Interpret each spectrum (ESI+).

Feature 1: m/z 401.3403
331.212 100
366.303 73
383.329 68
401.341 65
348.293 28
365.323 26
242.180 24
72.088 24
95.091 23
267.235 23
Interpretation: Ion formula C22H45N2O4+; adduct and structure open. This scan alone may not settle the call. RT = 283 s

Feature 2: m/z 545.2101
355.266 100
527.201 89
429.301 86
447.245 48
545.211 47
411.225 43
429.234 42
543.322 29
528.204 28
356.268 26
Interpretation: Neutral losses: H2O to 527.201. RT = 286 s

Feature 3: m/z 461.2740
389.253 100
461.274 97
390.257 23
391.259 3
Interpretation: Ion C21H42NaO9+, likely [M+Na]+ of C21H42O9; structure open. Estimated probability 0.78. RT = 287 s.
Ranked candidates for C21H42O9 [M+Na]+: CC(O)COC(C)COC(C)COC(C)COC(C)COC(C)COCCC(=O)O (0.24) | CC(O)COC(C)COC(C)COC(C)COC(C)COC(C)COC(C)C(=O)O (in silico) (0.11) | not listed (0.65)

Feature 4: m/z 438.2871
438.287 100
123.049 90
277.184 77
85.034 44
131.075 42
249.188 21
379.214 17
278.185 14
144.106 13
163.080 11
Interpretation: Ion formula probably C24H40NO6+. This scan alone may not settle the call. RT = 288 s

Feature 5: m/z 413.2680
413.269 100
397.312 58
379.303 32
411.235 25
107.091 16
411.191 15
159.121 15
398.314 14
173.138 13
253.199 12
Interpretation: Ion formula probably C24H38NaO4+. Some main peaks are unassigned, so the spectrum may be mixed. RT = 288 s

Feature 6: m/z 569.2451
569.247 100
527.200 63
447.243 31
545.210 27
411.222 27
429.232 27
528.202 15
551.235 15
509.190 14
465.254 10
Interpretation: Neutral losses: H2O to 551.235, C3H6 to 527.200. RT = 288 s

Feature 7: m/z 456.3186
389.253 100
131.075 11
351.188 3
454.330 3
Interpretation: Ion C21H46NO9+, likely [M+NH4]+ of C21H42O9; structure open. This scan alone may not settle the call. Estimated probability 0.72. RT = 289 s

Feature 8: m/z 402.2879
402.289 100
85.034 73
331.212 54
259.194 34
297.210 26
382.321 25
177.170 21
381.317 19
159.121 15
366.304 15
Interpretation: Ion formula C21H40NO6+; adduct and structure open. Some main peaks are unassigned, so the spectrum may be mixed. RT = 292 s

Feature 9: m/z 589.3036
466.236 100 C26H32N3O5+
464.221 48
465.226 45 C28H33O6+
467.239 25
299.143 25
589.303 15 precursor
421.239 10
348.210 9 C22H26N3O+
406.215 8 C24H28N3O3+
392.198 6 C23H26N3O3+
Interpretation: Ion C33H41N4O6+, likely [M+H]+ of C33H40N4O6; structure open. Class: Tetrapyrroles and derivatives. Estimated probability 0.86. RT = 293 s.
Ranked candidates for C33H40N4O6 [M+H]+: CC=C1C(=CC2=NC(=Cc3[nH]c(CC4NC(=O)C(CC)=C4C)c(C)c3CCC(=O)O)C(CCC(=O)O)=C2C)NC(=O)C1C (in silico) (0.13) | not listed (0.87)

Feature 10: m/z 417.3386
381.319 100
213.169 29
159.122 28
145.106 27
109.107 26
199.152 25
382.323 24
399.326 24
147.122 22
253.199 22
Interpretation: Ion formula C27H45O3+; adduct and structure open. This scan alone may not settle the call. Some main peaks are unassigned, so the spectrum may be mixed. RT = 295 s

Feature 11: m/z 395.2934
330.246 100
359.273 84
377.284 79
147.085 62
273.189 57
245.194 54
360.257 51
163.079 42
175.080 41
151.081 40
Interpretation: Ion formula probably C22H39N2O4+. This scan alone may not settle the call. Some main peaks are unassigned, so the spectrum may be mixed. RT = 296 s

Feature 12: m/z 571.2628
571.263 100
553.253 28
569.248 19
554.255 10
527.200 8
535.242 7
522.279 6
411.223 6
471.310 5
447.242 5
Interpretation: Neutral losses: H2O to 553.253, 2 H2O to 535.242. Ranked ion formulas (unconfirmed): C28H45O8P2+ (80% of fragment height). Top candidate: [M+H]+ of C28H44O8P2. Under C28H45O8P2+: fragment formulas: 553.253 C28H43O7P2+, 535.242 C28H41O6P2+, 527.200 C25H37O8P2+. RT = 296 s

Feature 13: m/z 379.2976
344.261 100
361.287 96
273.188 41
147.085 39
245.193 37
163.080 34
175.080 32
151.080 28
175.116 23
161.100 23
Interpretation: Ion formula probably C22H39N2O3+. This scan alone may not settle the call. Some main peaks are unassigned, so the spectrum may be mixed. RT = 301 s

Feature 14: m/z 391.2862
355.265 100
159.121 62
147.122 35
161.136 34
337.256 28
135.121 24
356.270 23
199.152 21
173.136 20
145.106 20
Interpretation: Ion formula C24H39O4+; adduct and structure open. This scan alone may not settle the call. Some main peaks are unassigned, so the spectrum may be mixed. RT = 302 s

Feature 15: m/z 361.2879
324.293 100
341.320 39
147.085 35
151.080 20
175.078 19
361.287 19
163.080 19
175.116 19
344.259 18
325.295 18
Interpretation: Ion formula probably C22H37N2O2+. This scan alone may not settle the call. Some main peaks are unassigned, so the spectrum may be mixed. RT = 305 s

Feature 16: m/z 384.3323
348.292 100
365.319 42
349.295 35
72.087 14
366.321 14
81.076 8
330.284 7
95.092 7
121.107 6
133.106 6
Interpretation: Unknown. RT = 306 s

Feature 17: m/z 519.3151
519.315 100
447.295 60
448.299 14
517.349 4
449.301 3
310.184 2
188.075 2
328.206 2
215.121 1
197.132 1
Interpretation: Ion formula probably C24H48NaO10+. This ion alone may not settle the call. Estimated probability 0.69. RT = 306 s

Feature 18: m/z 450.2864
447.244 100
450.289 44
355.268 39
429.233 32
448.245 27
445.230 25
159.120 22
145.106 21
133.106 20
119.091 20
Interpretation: Ion formula probably C23H41NNaO6+. This ion alone may not settle the call. Some main peaks are unassigned, so the spectrum may be mixed. RT = 306 s

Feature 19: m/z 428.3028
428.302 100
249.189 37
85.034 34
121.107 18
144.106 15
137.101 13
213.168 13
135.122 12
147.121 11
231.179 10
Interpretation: Ion formula probably C23H42NO6+. This scan alone may not settle the call. Some main peaks are unassigned, so the spectrum may be mixed. RT = 307 s

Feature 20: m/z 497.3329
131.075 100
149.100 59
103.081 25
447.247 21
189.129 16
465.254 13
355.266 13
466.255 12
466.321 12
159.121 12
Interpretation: Ion formula probably C24H49O10+. This ion alone may not settle the call. Some main peaks are unassigned, so the spectrum may be mixed. RT = 308 s

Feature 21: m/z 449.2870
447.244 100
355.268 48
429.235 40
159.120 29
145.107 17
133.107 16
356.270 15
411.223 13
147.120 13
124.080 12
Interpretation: Ion formula probably C24H42NaO6+. This ion alone may not settle the call. Some main peaks are unassigned, so the spectrum may be mixed. RT = 311 s

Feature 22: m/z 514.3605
447.295 100 C23H43O8+ loss of CH9NO2
131.075 15
413.268 6
259.186 6
414.276 4 C18H40NO9+
188.075 4
445.283 4
287.179 4
511.307 3
103.081 3
Interpretation: Ion C24H52NO10+, likely [M+NH4]+ of C24H48O10; structure open. This scan alone may not settle the call. Estimated probability 0.72. RT = 313 s.
Ranked candidates for C24H48O10 [M+NH4]+: CC(O)COC(C)COC(C)COC(C)COC(C)COC(C)COC(C)COC(C)C(=O)O (in silico) (0.13) | not listed (0.87)

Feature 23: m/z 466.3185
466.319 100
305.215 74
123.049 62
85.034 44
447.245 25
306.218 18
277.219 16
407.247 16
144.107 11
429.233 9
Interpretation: Ion C26H44NO6+, likely [M+H]+ of C26H43NO6; structure open. RT = 313 s

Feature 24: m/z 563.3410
563.343 100 precursor
491.322 17 C24H47N2O6S+ loss of C3H4O2
561.337 9
492.324 4
505.338 4 C25H49N2O6S+ loss of C2H2O2
407.109 2
491.276 2
545.339 2
560.332 2
438.328 1
Interpretation: Ion formula probably C27H51N2O8S+. This scan alone may not settle the call. Estimated probability 0.60. RT = 314 s.
Ranked candidates for C27H50N2O8S [M+H]+: C[N+](C)(C)CC(CC(=O)[O-])OC(=O)CCCCCCCC=CCCCCCCCC(=O)NCCS(=O)(=O)O (in silico) (0.12) | not listed (0.88)

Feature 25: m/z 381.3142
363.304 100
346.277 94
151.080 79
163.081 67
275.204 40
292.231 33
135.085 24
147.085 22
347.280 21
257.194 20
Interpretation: Ion formula probably C22H41N2O3+. This scan alone may not settle the call. Some main peaks are unassigned, so the spectrum may be mixed. RT = 317 s

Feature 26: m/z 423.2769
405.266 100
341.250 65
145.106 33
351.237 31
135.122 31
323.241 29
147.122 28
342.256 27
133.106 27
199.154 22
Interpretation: Ion formula C24H39O6+; adduct and structure open. This scan alone may not settle the call. RT = 317 s

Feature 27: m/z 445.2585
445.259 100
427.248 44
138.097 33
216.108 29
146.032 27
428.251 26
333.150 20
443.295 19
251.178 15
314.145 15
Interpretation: Ion formula probably C26H37O6+. This scan alone may not settle the call. RT = 317 s

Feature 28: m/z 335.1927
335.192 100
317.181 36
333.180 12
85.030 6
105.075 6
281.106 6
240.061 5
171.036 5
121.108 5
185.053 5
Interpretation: Neutral losses: H2O to 317.181. By mass alone: 85.030 C4H5O2+. RT = 319 s

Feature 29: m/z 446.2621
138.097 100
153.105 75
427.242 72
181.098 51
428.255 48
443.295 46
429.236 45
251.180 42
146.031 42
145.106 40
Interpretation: Neutral losses: NH3 to 429.236, H2O to 428.255. By mass alone: 153.105 C8H13N2O+. RT = 319 s

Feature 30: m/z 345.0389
299.034 100 C15H11N2OS2+ loss of CH2O2
241.047 98
258.008 58 C13H8NOS2+ loss of C3H5NO2
345.040 51 precursor
300.039 25
240.236 14
301.033 10
259.008 10
242.050 7
95.091 6
Interpretation: Ion C16H13N2O3S2+, likely [M+H]+ of C16H12N2O3S2; structure open. Estimated probability 0.80. RT = 320 s.
Ranked candidates for C16H12N2O3S2 [M+H]+: COc1ccc2c(ccc3nc(C4=NC(C(=O)O)CS4)sc32)c1 (in silico) (0.09) | O=C(O)C1CSC(C2=NC3=CC(C=c4cc(O)ccc4=C3)S2)=N1 (0.03) | not listed (0.88)

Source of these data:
Source: Mus musculus
Instrument: impact
Treatment: Trypanosoma cruzi infection (CL+Luc)
Health: Chagas disease (infected)
Method: LC-MS C18 positive ESI, maXis Impact
Latitude and longitude as deposited: 32.84 N, 117.26 W
Material: feces
Extract: 50% methanol
Infection phase: post
Time: day 24 post-infection
Keywords: Chagas, fecal, Trypanosoma cruzi
Repository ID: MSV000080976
